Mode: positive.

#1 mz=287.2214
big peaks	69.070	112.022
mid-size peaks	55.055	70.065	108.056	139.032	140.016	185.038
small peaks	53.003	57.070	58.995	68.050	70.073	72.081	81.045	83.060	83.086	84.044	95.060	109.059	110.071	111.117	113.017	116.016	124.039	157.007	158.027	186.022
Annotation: Fragments with one fitting formula: 108.056 C5H6N3+, 83.086 C6H11+, 70.065 C4H8N+, 69.070 C5H9+, 55.055 C4H7+. It comes off at 9.5 min.

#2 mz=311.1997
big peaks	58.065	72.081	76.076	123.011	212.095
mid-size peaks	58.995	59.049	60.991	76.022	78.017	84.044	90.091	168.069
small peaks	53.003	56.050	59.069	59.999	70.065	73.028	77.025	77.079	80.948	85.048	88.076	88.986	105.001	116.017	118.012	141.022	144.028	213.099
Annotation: Fragments with one fitting formula: 90.091 C4H12NO+, 88.076 C4H10NO+, 84.044 C4H6NO+, 76.076 C3H10NO+, 72.081 C4H10N+, 59.049 C3H7O+, 58.065 C3H8N+. It comes off at 9.4 min.

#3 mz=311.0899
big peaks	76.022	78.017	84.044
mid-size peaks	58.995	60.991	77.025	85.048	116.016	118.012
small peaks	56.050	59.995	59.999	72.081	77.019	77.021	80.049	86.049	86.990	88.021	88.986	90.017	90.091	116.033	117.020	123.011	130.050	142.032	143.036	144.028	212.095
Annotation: Fragments with one fitting formula: 84.044 C4H6NO+, 80.049 C5H6N+, 56.050 C3H6N+. It comes off at 9.5 min.

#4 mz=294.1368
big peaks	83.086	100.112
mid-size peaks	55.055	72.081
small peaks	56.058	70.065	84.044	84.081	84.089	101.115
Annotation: Fragments with one fitting formula: 100.112 C6H14N+, 83.086 C6H11+, 72.081 C4H10N+, 55.055 C4H7+. Tentative formulas, best first: C12H24NO5S+ (score 0.30, explains 78%). It comes off at 9.5 min.

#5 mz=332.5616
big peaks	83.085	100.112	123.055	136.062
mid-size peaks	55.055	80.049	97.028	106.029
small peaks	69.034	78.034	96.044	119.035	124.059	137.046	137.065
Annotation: Fragments with one fitting formula: 123.055 C6H7N2O+, 100.112 C6H14N+, 97.028 C5H5O2+, 96.044 C5H6NO+, 83.085 C6H11+, 80.049 C5H6N+, 78.034 C5H4N+, 55.055 C4H7+. It comes off at 9.4 min.

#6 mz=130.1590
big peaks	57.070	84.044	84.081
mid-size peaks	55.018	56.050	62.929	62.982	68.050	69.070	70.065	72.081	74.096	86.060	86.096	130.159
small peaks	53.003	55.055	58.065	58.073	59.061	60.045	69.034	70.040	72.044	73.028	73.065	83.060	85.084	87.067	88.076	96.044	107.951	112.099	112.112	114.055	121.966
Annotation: Ion formula probably C8H20N+. Some main peaks are unassigned, so the spectrum may be mixed. It comes off at 9.4 min.

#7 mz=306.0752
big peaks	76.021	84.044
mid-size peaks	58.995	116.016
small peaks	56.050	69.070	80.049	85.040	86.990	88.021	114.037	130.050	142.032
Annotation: Tentative formulas, best first: C10H16N3O6S+ (score 0.83, explains 100%). The first would be C10H15N3O6S as [M+H]+. If C10H16N3O6S+: fragments: 142.032 C6H8NOS+, 116.016 C4H6NOS+, 86.990 C3H3OS+, 84.044 C4H6NO+, 80.049 C5H6N+, 76.021 C2H6NS+, 69.070 C5H9+, 58.995 C2H3S+, 56.050 C3H6N+. It comes off at 9.5 min.

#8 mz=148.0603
big peaks	72.081	84.044 [C4H6NO+]
mid-size peaks	56.050 [C3H6N+]
small peaks	58.065 [C3H8N+]	64.927	65.039	73.084	84.081	85.028	85.048	87.044	94.065	102.055 [C4H8NO2+]	112.112	121.028
Annotation: Tentatively glutamic acid, NC(CCC(=O)O)C(=O)O or a related isomer (C5H9NO4, [M+H]+). Likely class: Carboxylic acids and derivatives. Confidence 0.56. It comes off at 9.6 min.
Possible structures for C5H9NO4 [M+H]+ (probability): glutamic acid, NC(CCC(=O)O)C(=O)O 37% | 4-amino-4-formyloxybutanoic acid, NC(CCC(=O)O)OC=O 5% | 4,5-dihydroxypyrrolidine-2-carboxylic acid, O=C(O)C1CC(O)C(O)N1 3% | other 55%

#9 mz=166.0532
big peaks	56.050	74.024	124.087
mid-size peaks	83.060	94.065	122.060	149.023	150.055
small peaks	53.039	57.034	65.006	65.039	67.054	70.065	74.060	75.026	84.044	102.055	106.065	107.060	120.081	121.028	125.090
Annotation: Composition C5H12NO3S+; not identified further. This scan alone may not settle the call. Some main peaks are unassigned, so the spectrum may be mixed. It comes off at 9.3 min.

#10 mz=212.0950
big peaks	58.065 [C3H8N+]	72.081 [C4H10N+]	90.091 [C4H12NO+]	123.011 [C3H7O3S+]
mid-size peaks	59.049 [C3H7O+]	88.076 [C4H10NO+]	168.069 [C5H14NO3S+]	212.095 [C7H18NO4S+ precursor]
small peaks	53.003 [C3HO+]	70.065 [C4H8N+]	73.084	84.081	86.096 [C5H12N+]	124.014	141.022	166.053
Annotation: Composition C7H18NO4S+; not identified further. Likely class: Organic sulfonic acids and derivatives. Confidence 1.00. It comes off at 9.4 min.
Possible structures for C7H17NO4S [M+H]+ (probability): C[N+](C)(CCO)CCCS(=O)(=O)[O-] 30% | other 70%

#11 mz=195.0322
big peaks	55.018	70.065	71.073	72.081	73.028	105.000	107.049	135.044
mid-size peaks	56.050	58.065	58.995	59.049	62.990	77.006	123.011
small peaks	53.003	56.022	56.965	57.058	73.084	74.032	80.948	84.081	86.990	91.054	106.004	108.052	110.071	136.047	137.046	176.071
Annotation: Precursor loses C5H8O4 to 62.990. Fragments with one fitting formula: 107.049 C7H7O+, 73.028 C3H5O2+, 59.049 C3H7O+, 56.050 C3H6N+, 55.018 C3H3O+. It comes off at 9.5 min.

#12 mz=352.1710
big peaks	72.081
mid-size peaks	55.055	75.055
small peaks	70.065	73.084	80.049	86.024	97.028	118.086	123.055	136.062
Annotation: Fragments with one fitting formula: 136.062 C5H6N5+, 123.055 C6H7N2O+, 86.024 C3H4NO2+, 75.055 C2H7N2O+, 72.081 C4H10N+, 55.055 C4H7+. Tentative formulas, best first: C13H26N3O8+ (score 0.45, explains 89%). It comes off at 9.4 min.

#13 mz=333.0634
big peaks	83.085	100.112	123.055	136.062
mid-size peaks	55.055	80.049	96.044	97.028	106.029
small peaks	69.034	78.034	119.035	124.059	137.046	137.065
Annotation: Fragments with one fitting formula: 137.046 C5H5N4O+, 123.055 C6H7N2O+, 100.112 C6H14N+, 97.028 C5H5O2+, 96.044 C5H6NO+, 83.085 C6H11+, 80.049 C5H6N+, 78.034 C5H4N+, 55.055 C4H7+. It comes off at 9.4 min.

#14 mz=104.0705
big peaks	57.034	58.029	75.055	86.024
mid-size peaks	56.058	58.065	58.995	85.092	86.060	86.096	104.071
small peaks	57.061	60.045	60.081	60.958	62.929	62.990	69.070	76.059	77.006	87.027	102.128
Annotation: C4H10NO2+; most likely C4H9NO2 as [M+H]+. No structure assigned. Some main peaks are unassigned, so the spectrum may be mixed. It comes off at 9.4 min.

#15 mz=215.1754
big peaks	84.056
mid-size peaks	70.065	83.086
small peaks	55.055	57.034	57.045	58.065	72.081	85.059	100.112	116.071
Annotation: Fragments with one fitting formula: 100.112 C6H14N+, 83.086 C6H11+, 70.065 C4H8N+. It comes off at 9.5 min.

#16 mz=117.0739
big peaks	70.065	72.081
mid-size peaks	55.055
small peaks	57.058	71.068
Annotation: Composition C5H10NO2+; not identified further. What was isolated is the M+1 isotope of that ion. Confidence 0.93. It comes off at 9.4 min.

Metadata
Organism: Escherichia coli
Acquired on: Exactive (Thermo Scientific)
Project: MetaboLights MTBLS464 - GNPS Untargeted Metabolomics To Ascertain Antibiotic Modes of Action
Keywords: Escherichia coli
MassIVE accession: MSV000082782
